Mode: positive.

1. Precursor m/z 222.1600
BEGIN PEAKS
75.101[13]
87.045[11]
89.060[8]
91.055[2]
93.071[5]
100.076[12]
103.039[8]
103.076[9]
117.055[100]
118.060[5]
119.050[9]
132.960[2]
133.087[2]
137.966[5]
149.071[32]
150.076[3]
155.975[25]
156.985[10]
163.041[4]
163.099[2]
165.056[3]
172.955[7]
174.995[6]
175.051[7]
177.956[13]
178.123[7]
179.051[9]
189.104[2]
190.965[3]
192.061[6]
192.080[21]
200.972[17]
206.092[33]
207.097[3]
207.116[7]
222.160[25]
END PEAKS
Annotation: Likely formula C12H19N3O ([M+H]+, ion C12H20N3O+). Some main peaks are unassigned, so the spectrum may be mixed. RT 1.3 min.

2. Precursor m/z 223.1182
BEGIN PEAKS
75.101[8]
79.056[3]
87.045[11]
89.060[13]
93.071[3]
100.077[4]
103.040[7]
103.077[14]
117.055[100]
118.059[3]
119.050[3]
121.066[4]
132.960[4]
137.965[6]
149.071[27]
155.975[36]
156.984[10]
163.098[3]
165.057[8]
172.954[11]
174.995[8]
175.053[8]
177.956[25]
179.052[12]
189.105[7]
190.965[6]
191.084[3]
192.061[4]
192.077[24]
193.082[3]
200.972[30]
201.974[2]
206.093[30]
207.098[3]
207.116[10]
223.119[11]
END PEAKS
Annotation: Composition C9H19O6+; not identified further. A better scan would help confirm this. RT 1.2 min.

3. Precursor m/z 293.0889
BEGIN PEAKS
84.961[8]
85.116[5]
86.098[17] C5H12N+
87.045[20] C4H7O2+
88.077[6] C4H10NO+
109.869[5]
114.055[100] C5H8NO2+ (loss of C7H10KNO2)
125.108[7] C7H13N2+ (loss of C5H5KO4)
140.158[5]
177.045[10]
209.032[6] C7H10KN2O3+ (loss of C5H8O)
221.073[9]
227.043[5] C7H12KN2O4+ (loss of C5H6)
243.894[9]
247.090[26]
249.905[7]
255.714[5]
265.099[9]
271.030[7]
END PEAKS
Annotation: Tentative composition C12H18KN2O4+. This ion alone may not settle the call. RT 1.3 min.

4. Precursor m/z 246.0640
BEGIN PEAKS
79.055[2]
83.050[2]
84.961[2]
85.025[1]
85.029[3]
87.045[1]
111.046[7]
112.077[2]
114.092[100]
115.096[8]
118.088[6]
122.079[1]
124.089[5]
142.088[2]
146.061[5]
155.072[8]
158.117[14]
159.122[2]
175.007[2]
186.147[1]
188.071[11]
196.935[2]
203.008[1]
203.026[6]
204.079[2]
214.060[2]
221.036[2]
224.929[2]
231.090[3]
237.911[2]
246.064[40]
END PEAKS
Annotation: Small ions: 118.088 C5H12NO2+, 111.046 C6H7O2+. No confident formula. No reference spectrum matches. RT 1.2 min.

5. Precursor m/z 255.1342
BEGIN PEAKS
87.045[1]
89.060[21] C4H9O2+ (loss of C8H10N2O2)
103.077[4] C5H11O2+ (loss of C7H8N2O2)
106.066[1]
107.071[19] C4H11O3+ (loss of C8H8N2O)
117.056[1]
121.078[5] C7H9N2+ (loss of C5H10O4)
124.076[2]
133.087[3]
134.049[1]
149.071[100] C8H9N2O+ (loss of C4H10O3)
150.075[11]
167.084[4] C8H11N2O2+ (loss of C4H8O2)
193.097[35] C10H13N2O2+ (loss of C2H6O2)
194.103[5]
209.142[4]
213.923[6]
219.088[1]
END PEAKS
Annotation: [M+H]+ of C12H18N2O4; a weak lead is Cc1ccc(NC(=O)OCCOCCO)cc1N or something close to it. Likely class: Benzene and substituted derivatives. RT 1.2 min.
Possible structures for C12H18N2O4 [M+H]+ (probability): Cc1ccc(NC(=O)OCCOCCO)cc1N: 39%; Cc1ccc(N)cc1NC(=O)OCCOCCO: 21%; Cc1c(N)cccc1NC(=O)OCCOCCO: 15%; not listed: 25%

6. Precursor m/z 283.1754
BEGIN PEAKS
87.045[2]
89.060[100] C4H9O2+ (loss of C8H18O5)
90.064[4]
99.046[1]
107.071[2]
113.978[1]
129.972[1]
133.086[47]
134.091[3]
152.059[4]
153.973[3]
162.971[1]
171.985[8]
173.012[1]
173.998[30]
177.115[10]
185.998[3]
187.979[2]
189.993[19]
192.009[3]
193.100[2]
195.125[2]
203.003[6]
205.972[1]
205.991[5]
213.995[2]
226.898[1]
232.005[1]
236.016[1]
239.152[5]
243.019[1]
246.055[1]
260.021[1]
262.013[30]
274.884[1]
280.028[2]
END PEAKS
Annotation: [M+H]+ of C12H26O7; best candidate, uncertain: Hexaethylene glycol, OCCOCCOCCOCCOCCOCCO. Likely class: Organooxygen compounds. RT 1.3 min.
Possible structures for C12H26O7 [M+H]+ (probability): Hexaethylene glycol, OCCOCCOCCOCCOCCOCCO: 69%; not listed: 31%

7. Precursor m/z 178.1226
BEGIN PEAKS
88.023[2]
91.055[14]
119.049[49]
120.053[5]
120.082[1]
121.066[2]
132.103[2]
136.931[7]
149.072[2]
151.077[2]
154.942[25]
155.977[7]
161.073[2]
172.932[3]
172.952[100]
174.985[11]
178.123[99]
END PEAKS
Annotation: Tentative composition C11H16NO+. RT 1.2 min.

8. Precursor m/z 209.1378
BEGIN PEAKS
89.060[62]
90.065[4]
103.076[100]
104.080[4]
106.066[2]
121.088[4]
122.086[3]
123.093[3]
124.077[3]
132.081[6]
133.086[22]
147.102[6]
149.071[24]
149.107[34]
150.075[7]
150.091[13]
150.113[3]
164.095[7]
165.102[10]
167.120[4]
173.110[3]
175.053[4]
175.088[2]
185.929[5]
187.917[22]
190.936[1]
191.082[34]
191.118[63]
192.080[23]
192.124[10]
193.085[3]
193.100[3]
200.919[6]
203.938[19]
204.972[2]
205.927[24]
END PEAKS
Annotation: Likely COCCOCCOCCOCCO (C9H20O5, [M+H]+). Some main peaks are unassigned, so the spectrum may be mixed. RT 1.2 min.

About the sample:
Species: Homo sapiens
Mass spectrometer: Q Exactive
Preparation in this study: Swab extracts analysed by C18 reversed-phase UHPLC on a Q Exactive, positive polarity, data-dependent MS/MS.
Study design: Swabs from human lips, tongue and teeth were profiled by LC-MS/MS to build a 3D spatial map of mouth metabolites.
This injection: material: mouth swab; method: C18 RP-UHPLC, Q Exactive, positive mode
Title: 3DMouth - A spatial analysis of the human mouth metabolites
Accession: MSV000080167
